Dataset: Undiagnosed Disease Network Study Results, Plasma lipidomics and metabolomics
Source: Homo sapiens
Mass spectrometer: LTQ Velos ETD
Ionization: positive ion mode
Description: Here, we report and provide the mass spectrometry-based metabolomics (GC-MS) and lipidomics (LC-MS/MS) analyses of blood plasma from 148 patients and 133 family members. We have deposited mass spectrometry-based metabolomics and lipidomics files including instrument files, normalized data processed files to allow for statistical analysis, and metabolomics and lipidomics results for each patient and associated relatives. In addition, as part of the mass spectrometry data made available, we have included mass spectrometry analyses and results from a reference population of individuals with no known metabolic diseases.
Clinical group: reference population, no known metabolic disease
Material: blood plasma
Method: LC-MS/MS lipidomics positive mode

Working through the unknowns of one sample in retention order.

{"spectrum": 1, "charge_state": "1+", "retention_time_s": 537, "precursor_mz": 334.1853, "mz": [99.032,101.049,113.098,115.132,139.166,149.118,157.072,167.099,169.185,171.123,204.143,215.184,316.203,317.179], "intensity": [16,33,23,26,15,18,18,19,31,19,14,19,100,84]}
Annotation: Small ions: 171.123 C7H15N4O+. No confident formula. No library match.

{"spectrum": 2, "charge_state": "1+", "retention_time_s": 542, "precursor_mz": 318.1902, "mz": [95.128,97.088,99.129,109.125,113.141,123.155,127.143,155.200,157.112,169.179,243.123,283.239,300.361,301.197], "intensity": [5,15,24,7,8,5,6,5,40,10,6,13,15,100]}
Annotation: Composition C15H28NO6+; not identified further. A better scan would help confirm this. Some main peaks are unassigned, so the spectrum may be mixed.

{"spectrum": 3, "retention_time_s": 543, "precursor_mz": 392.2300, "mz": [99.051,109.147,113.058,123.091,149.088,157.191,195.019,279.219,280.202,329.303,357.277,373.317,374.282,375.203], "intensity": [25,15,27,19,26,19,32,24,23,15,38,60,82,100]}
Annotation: Mass differences fit NH3 to 375.203. Small ions: 123.091 C7H11N2+. No confident formula. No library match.

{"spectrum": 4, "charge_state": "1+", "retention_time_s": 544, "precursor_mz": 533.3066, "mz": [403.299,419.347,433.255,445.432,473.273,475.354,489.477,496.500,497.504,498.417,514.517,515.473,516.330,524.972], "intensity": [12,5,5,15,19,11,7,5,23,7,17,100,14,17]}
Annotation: Ion formula probably C30H45O8+. A better scan would help confirm this. Some main peaks are unassigned, so the spectrum may be mixed.

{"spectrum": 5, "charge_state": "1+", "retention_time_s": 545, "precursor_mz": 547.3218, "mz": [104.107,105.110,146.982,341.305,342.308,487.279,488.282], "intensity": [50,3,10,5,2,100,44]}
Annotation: Small ions: 104.107 C5H14NO+. Possible markers: 104.107 (choline). Ranked ion formulas (unconfirmed): C26H47N2O10+, score 0.16. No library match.

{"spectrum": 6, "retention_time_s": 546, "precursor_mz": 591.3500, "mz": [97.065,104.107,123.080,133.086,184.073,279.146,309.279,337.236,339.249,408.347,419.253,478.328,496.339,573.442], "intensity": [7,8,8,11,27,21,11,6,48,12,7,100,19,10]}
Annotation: Small ions: 133.086 C6H13O3+, 104.107 C5H14NO+, 97.065 C6H9O+. No confident formula. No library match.

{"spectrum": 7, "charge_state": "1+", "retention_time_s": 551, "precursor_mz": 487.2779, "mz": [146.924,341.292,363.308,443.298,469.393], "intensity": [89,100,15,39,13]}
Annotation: Ion formula probably C23H45NaO7P+. A better scan would help confirm this.

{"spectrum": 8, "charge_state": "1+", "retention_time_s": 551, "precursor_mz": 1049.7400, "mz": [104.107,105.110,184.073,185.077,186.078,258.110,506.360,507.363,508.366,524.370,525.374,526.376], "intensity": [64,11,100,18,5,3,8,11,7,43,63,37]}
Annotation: Ion formula probably C52H109N2O14P2+. The selected precursor is its M+2 isotope peak.

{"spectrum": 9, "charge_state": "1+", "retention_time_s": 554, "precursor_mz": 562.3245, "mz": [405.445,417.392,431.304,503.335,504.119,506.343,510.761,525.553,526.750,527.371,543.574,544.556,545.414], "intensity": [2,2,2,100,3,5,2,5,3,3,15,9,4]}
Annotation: Composition C26H54KNO7P+; not identified further. A better scan would help confirm this.

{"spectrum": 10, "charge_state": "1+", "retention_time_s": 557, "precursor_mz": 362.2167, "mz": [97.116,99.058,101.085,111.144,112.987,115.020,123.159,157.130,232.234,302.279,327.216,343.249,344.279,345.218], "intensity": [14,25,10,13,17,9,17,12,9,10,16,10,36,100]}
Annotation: Composition C17H32NO7+; not identified further. A better scan would help confirm this. Some main peaks are unassigned, so the spectrum may be mixed.

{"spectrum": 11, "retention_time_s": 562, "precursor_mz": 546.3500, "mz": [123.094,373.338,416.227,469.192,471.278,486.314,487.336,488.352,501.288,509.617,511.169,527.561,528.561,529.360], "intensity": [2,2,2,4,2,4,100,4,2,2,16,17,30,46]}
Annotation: Composition C26H54NNaO7P+; not identified further. A better scan would help confirm this.

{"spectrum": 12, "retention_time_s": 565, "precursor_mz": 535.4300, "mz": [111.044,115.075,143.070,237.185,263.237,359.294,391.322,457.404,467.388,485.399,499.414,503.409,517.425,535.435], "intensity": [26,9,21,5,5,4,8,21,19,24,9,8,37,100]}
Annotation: Small ions: 143.070 C7H11O3+, 115.075 C6H11O2+, 111.044 C6H7O2+. No confident formula. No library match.

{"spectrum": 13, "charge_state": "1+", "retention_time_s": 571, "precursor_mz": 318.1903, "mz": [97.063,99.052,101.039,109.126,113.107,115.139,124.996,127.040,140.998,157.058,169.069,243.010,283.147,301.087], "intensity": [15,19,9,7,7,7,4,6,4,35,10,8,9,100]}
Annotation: Composition C15H28NO6+; not identified further. A better scan would help confirm this. Some main peaks are unassigned, so the spectrum may be mixed.

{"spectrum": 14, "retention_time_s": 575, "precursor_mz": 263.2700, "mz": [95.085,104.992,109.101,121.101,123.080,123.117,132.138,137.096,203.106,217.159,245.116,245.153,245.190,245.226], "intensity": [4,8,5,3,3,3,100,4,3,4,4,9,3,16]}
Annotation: Ion formula probably C14H35N2O2+.
Peak formulas, by exact mass: 132.138: C7H18NO+; 109.101: C8H13+

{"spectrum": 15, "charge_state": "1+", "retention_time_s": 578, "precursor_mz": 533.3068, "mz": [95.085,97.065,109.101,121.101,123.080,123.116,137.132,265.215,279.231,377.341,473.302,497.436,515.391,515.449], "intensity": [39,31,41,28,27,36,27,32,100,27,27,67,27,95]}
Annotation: Ion formula probably C30H45O8+. A better scan would help confirm this.
Peak formulas, by exact mass: 279.231: C18H31O2+; 265.215: C17H29O2+; 137.132: C10H17+; 123.116: C9H15+; 123.080: C8H11O+; 121.101: C9H13+; 109.101: C8H13+; 97.065: C6H9O+; 95.085: C7H11+
